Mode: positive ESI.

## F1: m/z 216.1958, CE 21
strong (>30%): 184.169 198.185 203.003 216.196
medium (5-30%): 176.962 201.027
C12H26NO2+; most likely C12H25NO2 as [M+H]+. No structure assigned. (p = 0.78). Observed at 2.8 min.
Peak formulas, by exact mass: 216.196: C12H26NO2+ (precursor); 198.185: C12H24NO+ (H2O lost); 184.169: C11H22NO+ (CH4O lost)

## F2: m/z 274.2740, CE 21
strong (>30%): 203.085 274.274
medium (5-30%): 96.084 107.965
Tentative composition C16H36NO2+. The spectrum may be mixed. Observed at 2.9 min.

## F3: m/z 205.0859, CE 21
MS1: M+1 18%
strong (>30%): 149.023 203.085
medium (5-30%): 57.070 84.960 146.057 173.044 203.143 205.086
Tentative composition C12H13O3+. Observed at 3.0 min.

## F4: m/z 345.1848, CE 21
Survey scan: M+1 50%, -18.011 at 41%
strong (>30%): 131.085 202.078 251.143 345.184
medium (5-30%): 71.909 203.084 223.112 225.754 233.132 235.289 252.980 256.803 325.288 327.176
C24H25O2+; most likely C24H24O2 as [M+H]+. No structure assigned. (p = 0.76). Observed at 3.0 min.
Peak formulas, by exact mass: 345.184: C24H25O2+ (precursor); 251.143: C18H19O+ (C6H6O lost); 233.132: C18H17+ (C6H8O2 lost); 223.112: C16H15O+ (C8H10O lost); 202.078: C16H10+•; 131.085: C10H11+

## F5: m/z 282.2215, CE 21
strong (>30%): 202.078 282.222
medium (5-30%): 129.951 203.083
Tentative composition C20H28N+. The spectrum may be mixed. Observed at 3.0 min.

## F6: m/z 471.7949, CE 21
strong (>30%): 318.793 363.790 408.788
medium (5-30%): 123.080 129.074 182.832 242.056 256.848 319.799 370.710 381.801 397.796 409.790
Reads as inorganic or metal-containing ion. (p = 0.65). Observed at 2.9 min.

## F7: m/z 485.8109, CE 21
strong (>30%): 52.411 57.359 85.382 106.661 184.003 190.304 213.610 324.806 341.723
Reads as inorganic or metal-containing ion. A better scan would help confirm this. (p = 0.78). Observed at 3.0 min.

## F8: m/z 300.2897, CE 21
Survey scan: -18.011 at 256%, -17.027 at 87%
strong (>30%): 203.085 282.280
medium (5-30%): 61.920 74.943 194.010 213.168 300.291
C18H38NO2+; most likely C18H37NO2 as [M+H]+. No structure assigned. Much of the strong signal is not assigned to this ion. Observed at 2.9 min.

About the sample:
Organism: Homo sapiens; human cytomegalovirus
MS platform: Thermo Orbitrap Exploris 240
Study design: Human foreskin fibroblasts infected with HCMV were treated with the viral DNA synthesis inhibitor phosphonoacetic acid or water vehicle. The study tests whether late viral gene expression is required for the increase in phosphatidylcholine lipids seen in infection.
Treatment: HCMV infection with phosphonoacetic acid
Method: positive mode, reversed phase C18
Material: cultured primary fibroblast cells
Strain: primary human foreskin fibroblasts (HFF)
Time: 72 hours post infection
Dose: 100 ug/mL
Project: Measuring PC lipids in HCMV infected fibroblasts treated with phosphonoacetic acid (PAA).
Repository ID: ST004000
